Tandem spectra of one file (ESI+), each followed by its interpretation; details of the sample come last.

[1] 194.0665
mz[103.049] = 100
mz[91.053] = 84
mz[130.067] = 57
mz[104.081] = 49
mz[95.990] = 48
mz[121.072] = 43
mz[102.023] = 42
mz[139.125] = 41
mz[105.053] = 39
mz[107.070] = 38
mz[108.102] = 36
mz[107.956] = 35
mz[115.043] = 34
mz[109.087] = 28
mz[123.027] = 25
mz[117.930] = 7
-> Fragments with one fitting formula: 105.053 C4H9O3+, 104.081 C3H10N3O+. Retention 683 s.

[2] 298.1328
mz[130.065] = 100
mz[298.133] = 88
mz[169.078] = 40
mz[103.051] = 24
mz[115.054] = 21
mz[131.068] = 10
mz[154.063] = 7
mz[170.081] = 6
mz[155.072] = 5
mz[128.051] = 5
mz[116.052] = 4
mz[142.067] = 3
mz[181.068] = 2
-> No annotation. Retention 672 s.

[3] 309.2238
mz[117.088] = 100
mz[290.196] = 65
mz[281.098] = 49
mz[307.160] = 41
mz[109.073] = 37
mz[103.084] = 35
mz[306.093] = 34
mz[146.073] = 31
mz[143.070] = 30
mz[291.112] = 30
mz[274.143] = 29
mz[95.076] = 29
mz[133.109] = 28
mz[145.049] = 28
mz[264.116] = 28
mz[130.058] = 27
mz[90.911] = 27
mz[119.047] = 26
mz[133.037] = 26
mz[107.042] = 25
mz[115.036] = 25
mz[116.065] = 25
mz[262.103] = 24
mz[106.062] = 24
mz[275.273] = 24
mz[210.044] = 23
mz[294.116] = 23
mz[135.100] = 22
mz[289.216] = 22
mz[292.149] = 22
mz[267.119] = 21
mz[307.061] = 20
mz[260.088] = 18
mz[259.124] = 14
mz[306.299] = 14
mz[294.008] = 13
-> Precursor loses HF to 289.216. Fragments with one fitting formula: 135.100 C6H15O3+. Retention 654 s.

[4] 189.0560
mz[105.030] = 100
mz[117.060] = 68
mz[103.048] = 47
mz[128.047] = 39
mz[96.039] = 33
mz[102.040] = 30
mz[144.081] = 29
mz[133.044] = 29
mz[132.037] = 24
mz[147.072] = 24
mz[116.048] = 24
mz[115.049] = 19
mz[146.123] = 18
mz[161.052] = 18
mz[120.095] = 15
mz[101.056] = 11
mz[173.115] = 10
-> Composition C11H9O3+; not identified further. This scan alone may not settle the call. Some main peaks are unassigned, so the spectrum may be mixed. Retention 704 s.

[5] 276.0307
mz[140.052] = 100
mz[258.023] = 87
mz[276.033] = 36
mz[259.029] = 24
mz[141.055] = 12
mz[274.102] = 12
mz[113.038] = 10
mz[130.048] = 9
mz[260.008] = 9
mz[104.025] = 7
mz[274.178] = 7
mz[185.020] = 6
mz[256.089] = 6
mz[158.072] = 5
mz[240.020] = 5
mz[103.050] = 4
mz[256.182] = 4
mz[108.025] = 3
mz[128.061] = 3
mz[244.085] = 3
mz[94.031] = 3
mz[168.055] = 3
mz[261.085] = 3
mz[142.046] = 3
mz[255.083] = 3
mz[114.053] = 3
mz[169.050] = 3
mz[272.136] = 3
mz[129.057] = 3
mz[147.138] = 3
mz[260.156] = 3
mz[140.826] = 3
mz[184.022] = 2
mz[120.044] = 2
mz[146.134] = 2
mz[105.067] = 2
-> Formula candidates: C13H10NO4S+ (67% of fragment height). Retention 680 s.

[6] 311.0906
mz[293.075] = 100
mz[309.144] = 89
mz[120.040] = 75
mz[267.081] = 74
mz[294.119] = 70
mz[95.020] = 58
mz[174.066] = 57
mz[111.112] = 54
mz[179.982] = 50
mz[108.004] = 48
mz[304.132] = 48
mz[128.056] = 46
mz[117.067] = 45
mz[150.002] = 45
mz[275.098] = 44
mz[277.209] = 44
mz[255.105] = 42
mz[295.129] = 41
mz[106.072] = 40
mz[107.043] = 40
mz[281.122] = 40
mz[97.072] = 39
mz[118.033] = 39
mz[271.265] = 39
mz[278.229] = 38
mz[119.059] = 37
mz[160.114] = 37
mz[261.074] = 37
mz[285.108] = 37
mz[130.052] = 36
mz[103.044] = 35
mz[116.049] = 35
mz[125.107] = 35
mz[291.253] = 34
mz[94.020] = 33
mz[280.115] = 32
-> Unassigned. Retention 713 s.

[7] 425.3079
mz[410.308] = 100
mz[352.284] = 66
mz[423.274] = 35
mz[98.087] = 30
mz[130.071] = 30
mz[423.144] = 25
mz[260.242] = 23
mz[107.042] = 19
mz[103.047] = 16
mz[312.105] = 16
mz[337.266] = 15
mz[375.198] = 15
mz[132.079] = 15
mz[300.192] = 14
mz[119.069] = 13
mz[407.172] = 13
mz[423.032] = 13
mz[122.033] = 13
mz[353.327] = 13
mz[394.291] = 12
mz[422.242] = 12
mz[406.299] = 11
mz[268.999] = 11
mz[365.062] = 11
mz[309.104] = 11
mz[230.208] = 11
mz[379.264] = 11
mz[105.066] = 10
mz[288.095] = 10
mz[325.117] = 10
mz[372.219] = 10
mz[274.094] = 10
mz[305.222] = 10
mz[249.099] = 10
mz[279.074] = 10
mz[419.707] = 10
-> Precursor loses C2H6O to 379.264. Fragments with one fitting formula: 119.069 C5H11O3+. Retention 701 s.

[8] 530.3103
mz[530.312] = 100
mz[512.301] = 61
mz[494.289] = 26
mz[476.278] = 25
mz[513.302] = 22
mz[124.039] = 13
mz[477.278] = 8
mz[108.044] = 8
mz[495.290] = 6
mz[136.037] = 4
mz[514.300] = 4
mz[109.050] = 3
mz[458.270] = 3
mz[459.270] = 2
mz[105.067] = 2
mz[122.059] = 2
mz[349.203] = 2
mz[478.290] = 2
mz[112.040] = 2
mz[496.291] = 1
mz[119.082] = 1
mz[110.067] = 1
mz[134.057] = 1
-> Precursor loses H2O to 512.301, 2 H2O to 494.289, 3 H2O to 476.278. Formula candidates: C30H44NO7+ (89% of fragment height); C28H45NNaO7+ (90% of fragment height). Assuming C30H44NO7+: main product ions: 512.301 C30H42NO6+, 494.289 C30H40NO5+, 477.278 C27H41O7+, 476.278 C30H38NO4+, 458.270 C30H36NO3+, 136.037 C7H6NO2+, 124.039 C6H6NO2+, 108.044 C6H6NO+. Retention 685 s.

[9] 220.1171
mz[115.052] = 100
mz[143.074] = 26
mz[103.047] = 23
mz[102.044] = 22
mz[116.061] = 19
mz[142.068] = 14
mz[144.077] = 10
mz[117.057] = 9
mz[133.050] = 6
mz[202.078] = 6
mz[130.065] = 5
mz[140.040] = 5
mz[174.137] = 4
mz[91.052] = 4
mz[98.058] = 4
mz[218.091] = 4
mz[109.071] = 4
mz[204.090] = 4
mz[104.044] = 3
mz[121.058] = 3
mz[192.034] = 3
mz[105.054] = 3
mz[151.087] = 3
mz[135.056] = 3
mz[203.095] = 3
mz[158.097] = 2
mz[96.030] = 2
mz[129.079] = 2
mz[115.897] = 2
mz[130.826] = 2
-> Precursor loses C6H6 to 142.068. Formula candidates: C13H18NS+ (51% of fragment height); C9H18NO5+ (46% of fragment height). Retention 680 s.

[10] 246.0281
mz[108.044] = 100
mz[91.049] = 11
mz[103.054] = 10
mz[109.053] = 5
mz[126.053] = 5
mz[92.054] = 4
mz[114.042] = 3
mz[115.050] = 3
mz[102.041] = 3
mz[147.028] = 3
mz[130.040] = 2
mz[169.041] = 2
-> Formula candidates: C8H9ClN3O4+ (81% of fragment height). Retention 703 s.

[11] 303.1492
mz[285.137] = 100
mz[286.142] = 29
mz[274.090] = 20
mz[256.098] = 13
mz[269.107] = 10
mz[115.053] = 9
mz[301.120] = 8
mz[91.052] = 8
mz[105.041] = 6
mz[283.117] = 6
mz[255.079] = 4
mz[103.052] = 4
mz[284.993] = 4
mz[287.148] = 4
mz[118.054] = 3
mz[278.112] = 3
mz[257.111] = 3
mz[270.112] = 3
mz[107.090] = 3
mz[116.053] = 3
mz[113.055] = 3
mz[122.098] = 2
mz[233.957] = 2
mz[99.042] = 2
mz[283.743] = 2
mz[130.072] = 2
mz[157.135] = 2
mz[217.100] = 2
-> Best ion formula, uncertain: C20H19N2O+. Retention 665 s.
Assigned peaks: 285.137: C20H17N2+ | 269.107: C19H13N2+ | 115.053: C9H7+

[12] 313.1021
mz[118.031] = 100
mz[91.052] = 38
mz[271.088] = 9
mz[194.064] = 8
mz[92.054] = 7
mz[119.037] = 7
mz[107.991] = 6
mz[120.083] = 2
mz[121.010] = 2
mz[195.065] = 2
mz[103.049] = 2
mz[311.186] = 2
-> Formula candidates: C17H17N2O2S+ (92% of fragment height). Retention 682 s.

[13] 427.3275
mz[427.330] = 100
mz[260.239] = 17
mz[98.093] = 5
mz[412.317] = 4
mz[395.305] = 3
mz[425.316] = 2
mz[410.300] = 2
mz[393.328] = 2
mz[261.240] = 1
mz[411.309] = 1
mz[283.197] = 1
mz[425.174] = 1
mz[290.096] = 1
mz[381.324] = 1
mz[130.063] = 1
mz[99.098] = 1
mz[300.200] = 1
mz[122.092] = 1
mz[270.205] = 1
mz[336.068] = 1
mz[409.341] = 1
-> Precursor loses NH3 to 410.300. Formula candidates: C27H43N2O2+ (61% of fragment height); C22H43N4O4+ (58% of fragment height). Retention 688 s.

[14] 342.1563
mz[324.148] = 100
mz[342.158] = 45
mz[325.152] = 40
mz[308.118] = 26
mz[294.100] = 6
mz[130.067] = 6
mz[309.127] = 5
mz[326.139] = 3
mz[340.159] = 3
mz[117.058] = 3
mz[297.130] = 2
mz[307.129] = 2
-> Formula candidates: C13H28NO7S+ (70% of fragment height). Retention 662 s.

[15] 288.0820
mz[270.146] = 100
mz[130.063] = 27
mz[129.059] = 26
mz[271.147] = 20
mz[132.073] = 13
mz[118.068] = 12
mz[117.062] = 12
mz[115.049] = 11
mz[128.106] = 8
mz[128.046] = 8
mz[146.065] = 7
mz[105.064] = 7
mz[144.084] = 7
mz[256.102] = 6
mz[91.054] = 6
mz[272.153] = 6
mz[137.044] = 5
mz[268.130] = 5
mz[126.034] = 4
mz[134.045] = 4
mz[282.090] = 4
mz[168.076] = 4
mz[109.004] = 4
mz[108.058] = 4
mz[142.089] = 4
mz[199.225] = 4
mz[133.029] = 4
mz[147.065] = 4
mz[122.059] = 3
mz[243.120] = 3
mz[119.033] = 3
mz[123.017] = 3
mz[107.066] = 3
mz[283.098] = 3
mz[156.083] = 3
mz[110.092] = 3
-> Best ion formula, uncertain: C16H12F2NO2+. This scan alone may not settle the call. Retention 658 s.

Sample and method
Organism: Bacteria (unidentified marine isolate)
MS platform: micrOTOF-Q II
This injection: extract: ethyl acetate; medium: A1 liquid medium; material: bacterial culture extract; insecticidal activity class: C; method: C18 reverse phase, ESI positive, micrOTOF-Q II
Dataset: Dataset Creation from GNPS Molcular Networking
